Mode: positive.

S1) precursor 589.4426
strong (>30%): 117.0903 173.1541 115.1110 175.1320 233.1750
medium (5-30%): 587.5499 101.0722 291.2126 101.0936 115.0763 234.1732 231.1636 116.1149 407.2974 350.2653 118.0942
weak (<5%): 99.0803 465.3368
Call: Low-mass fragments fit 173.1541 C10H21O2+, 115.0763 C6H11O2+. Candidate ion formulas, none certain: C31H61N2O8+ 0.14. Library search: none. It comes off at 8.4 min.

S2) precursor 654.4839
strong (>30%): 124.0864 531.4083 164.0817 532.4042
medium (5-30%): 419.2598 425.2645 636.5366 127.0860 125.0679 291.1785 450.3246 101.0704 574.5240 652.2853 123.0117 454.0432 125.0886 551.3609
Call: Losses from the precursor: SO3 to 574.5240. Low-mass fragments fit 124.0864 C6H10N3+, 101.0704 C4H9N2O+. No formula scored well. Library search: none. It comes off at 9.2 min.

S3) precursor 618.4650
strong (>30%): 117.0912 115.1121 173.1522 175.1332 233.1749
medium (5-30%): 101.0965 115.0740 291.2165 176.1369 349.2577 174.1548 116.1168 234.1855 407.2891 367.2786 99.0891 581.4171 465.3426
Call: Low-mass fragments fit 115.1121 C7H15O+, 101.0965 C6H13O+. No formula scored well. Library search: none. It comes off at 8.6 min.

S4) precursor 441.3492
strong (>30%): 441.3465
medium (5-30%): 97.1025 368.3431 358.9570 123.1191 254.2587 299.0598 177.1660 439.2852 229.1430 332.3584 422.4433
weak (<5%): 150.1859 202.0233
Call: Ion formula probably C24H51NaO3P+. This ion alone may not settle the call. It comes off at 9.3 min.

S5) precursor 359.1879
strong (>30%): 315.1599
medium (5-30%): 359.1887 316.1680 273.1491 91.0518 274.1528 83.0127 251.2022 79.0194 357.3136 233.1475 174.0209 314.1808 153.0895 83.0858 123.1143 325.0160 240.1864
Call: Low-mass fragments fit 83.0858 C6H11+, 83.0127 C4H3O2+. No formula scored well. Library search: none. It comes off at 7.6 min.

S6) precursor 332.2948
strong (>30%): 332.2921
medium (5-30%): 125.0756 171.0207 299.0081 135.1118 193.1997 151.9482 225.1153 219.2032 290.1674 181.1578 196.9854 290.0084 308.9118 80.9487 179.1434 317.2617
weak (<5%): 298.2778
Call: Ion formula probably C20H39NNaO+. This ion alone may not settle the call. It comes off at 7.8 min.

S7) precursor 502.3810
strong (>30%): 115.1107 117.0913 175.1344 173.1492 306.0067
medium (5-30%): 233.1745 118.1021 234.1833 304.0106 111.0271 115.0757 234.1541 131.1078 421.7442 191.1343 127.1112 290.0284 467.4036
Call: Low-mass fragments fit 115.0757 C6H11O2+. No formula scored well. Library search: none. It comes off at 8.0 min.

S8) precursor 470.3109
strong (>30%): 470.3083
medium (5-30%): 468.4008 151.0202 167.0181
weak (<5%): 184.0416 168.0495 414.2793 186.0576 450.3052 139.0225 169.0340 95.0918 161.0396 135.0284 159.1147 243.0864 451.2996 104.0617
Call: Losses from the precursor: HF to 450.3052. No formula scored well. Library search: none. It comes off at 8.3 min.

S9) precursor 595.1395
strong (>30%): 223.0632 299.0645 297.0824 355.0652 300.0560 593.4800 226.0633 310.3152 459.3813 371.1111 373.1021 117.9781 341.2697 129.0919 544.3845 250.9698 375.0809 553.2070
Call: Likely siloxane background ion. This scan alone may not settle the call. Confidence 0.93. It comes off at 8.7 min.

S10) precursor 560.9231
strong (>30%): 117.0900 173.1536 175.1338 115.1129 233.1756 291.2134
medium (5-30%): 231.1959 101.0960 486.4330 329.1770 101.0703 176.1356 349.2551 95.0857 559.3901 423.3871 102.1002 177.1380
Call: Low-mass fragments fit 101.0703 C4H9N2O+, 95.0857 C7H11+. No formula scored well. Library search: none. It comes off at 8.3 min.

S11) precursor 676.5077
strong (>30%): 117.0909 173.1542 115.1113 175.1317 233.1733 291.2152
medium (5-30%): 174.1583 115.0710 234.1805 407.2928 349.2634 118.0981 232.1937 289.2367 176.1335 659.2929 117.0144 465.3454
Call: Low-mass fragments fit 173.1542 C10H21O2+, 118.0981 C4H12N3O+. No formula scored well. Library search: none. It comes off at 8.9 min.

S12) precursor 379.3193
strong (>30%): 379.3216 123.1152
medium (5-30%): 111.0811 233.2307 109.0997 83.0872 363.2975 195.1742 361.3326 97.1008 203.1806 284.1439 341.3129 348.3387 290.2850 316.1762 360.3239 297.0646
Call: Low-mass fragments fit 111.0811 C7H11O+, 97.1008 C7H13+. No formula scored well. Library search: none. It comes off at 8.5 min.

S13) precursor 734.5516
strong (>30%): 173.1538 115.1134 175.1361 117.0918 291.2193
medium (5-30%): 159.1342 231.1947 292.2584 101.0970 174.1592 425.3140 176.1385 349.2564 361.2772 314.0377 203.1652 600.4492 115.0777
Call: Low-mass fragments fit 117.0918 C6H13O2+, 101.0970 C6H13O+. No formula scored well. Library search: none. It comes off at 9.2 min.

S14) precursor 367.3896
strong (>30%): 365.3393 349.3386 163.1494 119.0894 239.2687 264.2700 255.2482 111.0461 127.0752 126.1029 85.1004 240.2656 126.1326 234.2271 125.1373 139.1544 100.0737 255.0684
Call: Low-mass fragments fit 85.1004 C6H13+. No formula scored well. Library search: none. It comes off at 8.7 min.

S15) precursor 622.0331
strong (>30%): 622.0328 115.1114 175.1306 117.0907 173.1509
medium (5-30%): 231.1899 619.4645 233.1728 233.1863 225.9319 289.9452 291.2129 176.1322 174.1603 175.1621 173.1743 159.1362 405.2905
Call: Low-mass fragments fit 174.1603 C8H20N3O+. No formula scored well. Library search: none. It comes off at 8.5 min.

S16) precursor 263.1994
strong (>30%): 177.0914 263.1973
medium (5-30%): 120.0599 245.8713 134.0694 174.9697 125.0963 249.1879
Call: Ion formula probably C15H28NaO2+. This ion alone may not settle the call. Much of the strong signal is not assigned to this ion. It comes off at 7.8 min.

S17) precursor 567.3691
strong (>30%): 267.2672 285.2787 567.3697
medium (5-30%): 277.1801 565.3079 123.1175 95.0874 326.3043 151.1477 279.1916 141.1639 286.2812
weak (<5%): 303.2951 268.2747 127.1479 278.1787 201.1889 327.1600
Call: Low-mass fragments fit 151.1477 C11H19+, 141.1639 C10H21+, 123.1175 C9H15+. No formula scored well. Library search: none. It comes off at 8.1 min.

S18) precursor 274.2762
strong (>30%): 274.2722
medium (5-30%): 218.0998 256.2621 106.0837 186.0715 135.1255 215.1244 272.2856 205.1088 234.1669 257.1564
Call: Ion formula probably C16H36NO2+. This scan alone may not settle the call. Much of the strong signal is not assigned to this ion. It comes off at 8.9 min.

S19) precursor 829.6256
strong (>30%): 173.1532 [C10H21O2+] 231.1941 [C13H27O3+] 115.1118 [C7H15O+]
medium (5-30%): 184.0731 [C9H12O4+•] 289.2428 829.6224 [precursor] 175.1315 [C9H19O3+] 117.0920 [C6H13O2+] 232.1996 233.1734 [C12H25O4+] 291.2078 347.2727 [C26H35+] 389.3072 [C25H41O3+] 116.1138 175.1602
weak (<5%): 101.0947 465.3544 239.0917 [C12H15O5+]
Call: C43H89O14+; most likely C43H88O14 as [M+H]+. No structure assigned. Likely class: Organooxygen compounds. Confidence 0.88. It comes off at 7.4 min.
Possible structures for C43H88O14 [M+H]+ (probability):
CCCCOC(C)COC(C)COC(C)COC(C)COC(C)COC(C)COC(C)COC(C)COC(C)COC(C)COC(C)COC(C)COC(C)CO (18%)
CCCCOCC(C)OCC(C)OCC(C)OCC(C)OCC(C)OCC(C)OCC(C)OCC(C)OCC(C)OCC(C)OCC(C)OCC(C)OCC(C)O (in silico) (8%)
CCCCOCCCOCCCOCCCOCCCOCCCOCCCOCCCOCCCOCCCOCCCOCCCOCCCOCCCO (5%)
none of these (69%)

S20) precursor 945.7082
strong (>30%): 173.1540 [C10H21O2+] 231.1953 [C13H27O3+] 115.1119 [C7H15O+] 289.2390 [C16H33O4+]
medium (5-30%): 945.7123 [precursor] 347.2791 [C19H39O5+] 159.1356 233.1761 [C12H25O4+] 174.1588 117.0902 [C6H13O2+] 405.3297 175.1322 [C9H19O3+] 463.3640 [C25H51O7+] 307.2489 [C16H35O5+] 101.1017 109.1005 [C8H13+] 116.0714 176.1432
Call: Ion formula probably C49H101O16+. Confidence 0.53. It comes off at 7.8 min.
Possible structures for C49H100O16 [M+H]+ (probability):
CCCCOC(C)COC(C)COC(C)COC(C)COC(C)COC(C)COC(C)COC(C)COC(C)COC(C)COC(C)COC(C)COC(C)COC(C)COC(C)CO (11%)
CCCCOCC(C)OCC(C)OCC(C)OCC(C)OCC(C)OCC(C)OCC(C)OCC(C)OCC(C)OCC(C)OCC(C)OCC(C)OCC(C)OCC(C)OCC(C)O (in silico) (7%)
CC(C)COC(C)COC(C)COC(C)COC(C)COC(C)COC(C)COC(C)COC(C)COC(C)COC(C)COC(C)COC(C)COC(C)COC(C)COC(C)CO (6%)
none of these (76%)

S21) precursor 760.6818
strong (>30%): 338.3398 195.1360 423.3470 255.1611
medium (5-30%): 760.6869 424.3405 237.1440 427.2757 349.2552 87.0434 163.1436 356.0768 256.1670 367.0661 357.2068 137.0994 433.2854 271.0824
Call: Low-mass fragments fit 163.1436 C7H19N2O2+, 87.0434 C4H7O2+. No formula scored well. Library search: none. It comes off at 8.4 min.

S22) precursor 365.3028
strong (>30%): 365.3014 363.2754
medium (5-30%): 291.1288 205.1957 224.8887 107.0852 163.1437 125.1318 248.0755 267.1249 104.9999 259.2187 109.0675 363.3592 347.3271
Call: Low-mass fragments fit 163.1437 C7H19N2O2+, 125.1318 C9H17+, 107.0852 C8H11+. No formula scored well. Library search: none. It comes off at 8.2 min.

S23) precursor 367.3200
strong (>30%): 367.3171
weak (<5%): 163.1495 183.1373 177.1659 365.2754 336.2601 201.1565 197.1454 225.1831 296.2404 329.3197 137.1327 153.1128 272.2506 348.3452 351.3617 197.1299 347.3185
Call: Low-mass fragments fit 153.1128 C7H13N4+, 137.1327 C10H17+. No formula scored well. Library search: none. It comes off at 8.3 min.

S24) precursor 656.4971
strong (>30%): 173.1537 [C10H21O2+] 117.0908 [C6H13O2+]
medium (5-30%): 115.1107 [C7H15O+] 81.0314 231.1970 [C16H25N+•] 233.1750 [C12H25O4+] 175.1389 185.1377 214.1568 347.2772 [C19H39O5+] 289.2398 [C19H31NO+•] 174.1578 429.2812 101.0942 387.2655 445.3163 430.2818 371.2529
Call: C33H70NO11+; most likely C33H66O11 as [M+NH4]+. No structure assigned. Confidence 0.81. It comes off at 8.8 min.

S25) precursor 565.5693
strong (>30%): 565.5669 [precursor] 310.3089 [C20H40NO+] 282.2807 [C18H36NO+] 311.3143
medium (5-30%): 299.3081 563.3625 281.2965 [C18H37N2+] 120.9956 329.1737 309.3258 [C20H41N2+] 327.1590 309.2082 123.0789 227.0390 300.3309 283.2827 221.1879 328.3456
Call: Tentatively N-[2-(hexadecanoylamino)ethyl]octadecanamide, CCCCCCCCCCCCCCCCCC(=O)NCCNC(=O)CCCCCCCCCCCCCCC or a related isomer (C36H72N2O2, [M+H]+). This scan alone may not settle the call. Confidence 0.67. It comes off at 8.9 min.
Possible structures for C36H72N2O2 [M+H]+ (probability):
N-[2-(hexadecanoylamino)ethyl]octadecanamide, CCCCCCCCCCCCCCCCCC(=O)NCCNC(=O)CCCCCCCCCCCCCCC (67%)
none of these (33%)

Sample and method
Source: Homo sapiens
Acquired on: maXis
Material: saliva
Extract: methanol-water (4:1)
Clinical group: healthy, caries free
Dentition stage: Mixed
Method: C18 reverse phase, ESI positive, maXis
Data set: Children Saliva
